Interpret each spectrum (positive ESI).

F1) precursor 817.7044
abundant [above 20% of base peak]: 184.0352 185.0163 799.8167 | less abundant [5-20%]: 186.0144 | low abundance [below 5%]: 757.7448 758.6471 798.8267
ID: Best ion formula, uncertain: C47H96N2O6P+. What was isolated is the M+2 isotope of that ion. Retention time: 63.5 min.

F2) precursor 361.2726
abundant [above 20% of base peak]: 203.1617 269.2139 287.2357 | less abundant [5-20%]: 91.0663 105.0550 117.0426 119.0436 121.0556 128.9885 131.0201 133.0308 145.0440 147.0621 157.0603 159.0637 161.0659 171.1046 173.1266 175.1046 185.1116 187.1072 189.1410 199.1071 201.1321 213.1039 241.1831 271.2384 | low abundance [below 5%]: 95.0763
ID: Best ion formula, uncertain: C23H37O3+. A better scan would help confirm this. Much of the strong signal is not assigned to this ion. Retention time: 63.6 min.

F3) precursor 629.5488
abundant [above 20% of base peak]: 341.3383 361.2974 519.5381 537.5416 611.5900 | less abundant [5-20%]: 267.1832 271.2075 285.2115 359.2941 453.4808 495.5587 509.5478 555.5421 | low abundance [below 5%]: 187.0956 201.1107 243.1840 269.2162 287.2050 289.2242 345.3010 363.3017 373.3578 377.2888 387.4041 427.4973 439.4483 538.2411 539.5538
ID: Best ion formula, uncertain: C41H73O4+. Retention time: 63.6 min.

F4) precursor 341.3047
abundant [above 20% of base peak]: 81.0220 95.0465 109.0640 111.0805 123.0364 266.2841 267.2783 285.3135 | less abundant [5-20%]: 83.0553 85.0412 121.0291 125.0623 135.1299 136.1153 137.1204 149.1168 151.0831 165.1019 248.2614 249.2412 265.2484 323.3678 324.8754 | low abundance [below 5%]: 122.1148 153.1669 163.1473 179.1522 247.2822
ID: The ion is C21H41O3+. A better scan would help confirm this. Retention time: 63.6 min.

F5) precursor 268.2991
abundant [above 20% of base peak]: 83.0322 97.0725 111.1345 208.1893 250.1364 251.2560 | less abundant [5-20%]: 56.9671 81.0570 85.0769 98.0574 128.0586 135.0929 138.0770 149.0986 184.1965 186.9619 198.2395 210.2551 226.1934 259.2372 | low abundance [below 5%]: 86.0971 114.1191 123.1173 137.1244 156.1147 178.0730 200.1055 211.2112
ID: Best ion formula, uncertain: C18H38N+. Much of the strong signal is not assigned to this ion. Retention time: 63.7 min.

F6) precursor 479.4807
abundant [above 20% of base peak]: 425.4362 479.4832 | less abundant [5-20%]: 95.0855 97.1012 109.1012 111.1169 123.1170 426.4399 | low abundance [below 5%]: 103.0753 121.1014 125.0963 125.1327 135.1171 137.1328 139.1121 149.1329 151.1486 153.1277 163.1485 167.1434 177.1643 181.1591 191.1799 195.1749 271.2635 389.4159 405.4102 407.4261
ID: Best ion formula, uncertain: C32H63O2+. Retention time: 63.7 min.
Annotated peaks: 479.4832: C32H63O2+ precursor; 425.4362: C28H57O2+ (loss of C4H6); 407.4261: C28H55O+ (loss of C4H8O); 405.4102: C28H53O+ (loss of C4H10O); 181.1591: C12H21O+; 177.1643: C13H21+; 167.1434: C11H19O+; 163.1485: C12H19+; 153.1277: C10H17O+; 149.1329: C11H17+; 139.1121: C9H15O+; 137.1328: C10H17+; 135.1171: C10H15+; 125.1327: C9H17+; 125.0963: C8H13O+; 123.1170: C9H15+; 121.1014: C9H13+; 111.1169: C8H15+; 109.1012: C8H13+; 103.0753: C5H11O2+; 97.1012: C7H13+; 95.0855: C7H11+

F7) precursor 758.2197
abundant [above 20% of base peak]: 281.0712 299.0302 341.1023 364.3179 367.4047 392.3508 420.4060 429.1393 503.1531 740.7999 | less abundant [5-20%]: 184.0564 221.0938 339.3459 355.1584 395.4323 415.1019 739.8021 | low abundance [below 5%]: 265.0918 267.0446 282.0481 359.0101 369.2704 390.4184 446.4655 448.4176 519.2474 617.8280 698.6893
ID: Likely siloxane background ion. A better scan would help confirm this. Retention time: 63.8 min.

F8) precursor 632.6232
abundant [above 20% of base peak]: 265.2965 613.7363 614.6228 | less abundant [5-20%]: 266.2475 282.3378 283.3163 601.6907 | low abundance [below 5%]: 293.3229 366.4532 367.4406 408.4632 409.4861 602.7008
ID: Likely inorganic or metal-containing ion. Retention time: 63.8 min.

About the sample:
Organism or sample type: Homo sapiens
MS platform: LTQ Orbitrap Velos
Method: lipidomics, positive mode
Material: Calu-3 2B4 cells
Treatment: MERS-CoV delta35 mutant infection
Time: 24 hours
Dataset: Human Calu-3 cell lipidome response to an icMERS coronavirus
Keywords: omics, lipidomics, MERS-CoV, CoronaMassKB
